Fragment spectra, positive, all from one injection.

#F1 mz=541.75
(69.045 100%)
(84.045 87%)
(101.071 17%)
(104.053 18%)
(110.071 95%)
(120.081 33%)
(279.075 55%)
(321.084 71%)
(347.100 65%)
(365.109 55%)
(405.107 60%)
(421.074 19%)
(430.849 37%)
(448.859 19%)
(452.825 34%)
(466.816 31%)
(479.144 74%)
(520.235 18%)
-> Low-mass fragments fit 120.081 C8H10N+, 110.071 C5H8N3+, 101.071 C4H9N2O+, 84.045 C4H6NO+, 69.045 C3H5N2+. Possible markers: 120.081 (phenylalanine immonium), 110.071 (histidine immonium), 84.045 (glutamate or glutamine fragment). No formula scored well. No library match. It comes off at 8.1 min.

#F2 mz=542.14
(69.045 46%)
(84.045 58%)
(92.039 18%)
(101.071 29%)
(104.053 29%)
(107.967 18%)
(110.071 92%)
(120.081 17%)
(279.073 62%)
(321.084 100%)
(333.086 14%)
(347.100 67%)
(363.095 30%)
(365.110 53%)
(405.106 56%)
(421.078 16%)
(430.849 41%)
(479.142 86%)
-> Low-mass fragments fit 120.081 C8H10N+, 110.071 C5H8N3+, 101.071 C4H9N2O+, 84.045 C4H6NO+, 69.045 C3H5N2+. Possible markers: 120.081 (phenylalanine immonium), 110.071 (histidine immonium), 84.045 (glutamate or glutamine fragment). No formula scored well. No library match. It comes off at 8.0 min.

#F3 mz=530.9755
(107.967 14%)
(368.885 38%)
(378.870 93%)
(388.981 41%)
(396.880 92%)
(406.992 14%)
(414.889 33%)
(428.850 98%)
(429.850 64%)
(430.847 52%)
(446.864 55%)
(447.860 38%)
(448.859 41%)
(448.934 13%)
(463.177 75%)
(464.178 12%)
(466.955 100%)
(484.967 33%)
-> Likely inorganic or metal-containing ion. Confidence 0.80. It comes off at 8.0 min.

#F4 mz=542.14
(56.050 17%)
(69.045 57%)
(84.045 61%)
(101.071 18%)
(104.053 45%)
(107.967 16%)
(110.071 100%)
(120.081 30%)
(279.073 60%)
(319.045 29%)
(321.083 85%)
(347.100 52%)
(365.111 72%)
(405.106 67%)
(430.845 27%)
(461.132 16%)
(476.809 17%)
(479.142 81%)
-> Low-mass fragments fit 120.081 C8H10N+, 110.071 C5H8N3+, 101.071 C4H9N2O+, 84.045 C4H6NO+, 69.045 C3H5N2+, 56.050 C3H6N+. Possible markers: 120.081 (phenylalanine immonium), 110.071 (histidine immonium), 84.045 (glutamate or glutamine fragment). No formula scored well. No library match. It comes off at 8.1 min.

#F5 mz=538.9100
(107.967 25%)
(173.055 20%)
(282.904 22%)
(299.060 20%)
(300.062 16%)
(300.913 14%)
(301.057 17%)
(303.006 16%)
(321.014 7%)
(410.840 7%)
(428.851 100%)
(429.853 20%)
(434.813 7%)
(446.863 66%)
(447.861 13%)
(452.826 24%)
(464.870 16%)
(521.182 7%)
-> Likely inorganic or metal-containing ion. Confidence 0.80. It comes off at 8.0 min.

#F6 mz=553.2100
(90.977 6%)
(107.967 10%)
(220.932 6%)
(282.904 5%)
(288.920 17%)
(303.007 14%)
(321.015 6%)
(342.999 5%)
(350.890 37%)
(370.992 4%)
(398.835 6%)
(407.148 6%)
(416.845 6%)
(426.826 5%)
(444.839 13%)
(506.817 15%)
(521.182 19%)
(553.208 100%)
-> No formula scored well. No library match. It comes off at 8.1 min.

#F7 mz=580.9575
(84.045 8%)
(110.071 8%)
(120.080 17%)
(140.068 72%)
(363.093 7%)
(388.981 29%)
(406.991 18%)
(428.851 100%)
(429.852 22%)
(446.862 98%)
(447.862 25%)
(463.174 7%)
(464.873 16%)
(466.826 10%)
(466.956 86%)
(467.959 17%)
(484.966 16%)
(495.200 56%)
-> Likely inorganic or metal-containing ion. Confidence 0.80. It comes off at 8.0 min.

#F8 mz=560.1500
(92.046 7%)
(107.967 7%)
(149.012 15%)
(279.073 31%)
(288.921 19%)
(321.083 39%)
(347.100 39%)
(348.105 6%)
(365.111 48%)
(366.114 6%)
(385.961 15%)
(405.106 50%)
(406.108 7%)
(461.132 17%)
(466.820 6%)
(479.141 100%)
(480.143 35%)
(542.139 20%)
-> No formula scored well. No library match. It comes off at 8.0 min.

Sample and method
Organism or sample type: Nostoc punctiforme
MS platform: Q Exactive
Preparation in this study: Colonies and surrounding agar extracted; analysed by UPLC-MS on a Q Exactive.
Run details: genotype: wild type; strain: ATCC 29133 (PCC 73102); extract: colony and surrounding agar
Dataset: Nostoc punctiforme ATCC 29133
